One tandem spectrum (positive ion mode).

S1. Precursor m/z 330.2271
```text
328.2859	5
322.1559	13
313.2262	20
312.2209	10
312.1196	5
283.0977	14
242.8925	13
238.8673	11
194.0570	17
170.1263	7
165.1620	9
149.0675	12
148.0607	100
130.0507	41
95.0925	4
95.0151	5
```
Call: [M+H]+ of C17H31NO5; a weak lead is glutamate dodecanoic acid, CCCCCCCCCCCC(=O)NC(CCC(=O)O)C(=O)O or something close to it. Likely class: Carboxylic acids and derivatives. It comes off at 5.2 min.
Candidates for C17H31NO5 [M+H]+, with the chance of each: glutamate dodecanoic acid, CCCCCCCCCCCC(=O)NC(CCC(=O)O)C(=O)O: 0.44 | 3-[carboxymethyl(dodecanoyl)amino]propanoic acid, CCCCCCCCCCCC(=O)N(CCC(=O)O)CC(=O)O: 0.03 | something else: 0.53
Peaks: 130.0507 C5H8NO3+ | 148.0607 C5H10NO4+ | 165.1620 C12H21+ | 312.2209 C17H30NO4+ (H2O lost)

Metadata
Source: Homo sapiens
MS platform: maXis
Extract: ethanol-water 1:1
Material: facial skin swab
Clinical group: healthy
Method: C18 reverse phase, ESI positive, maXis
Data set: Shiseido skin samples
Tags: skin, beauty products
MassIVE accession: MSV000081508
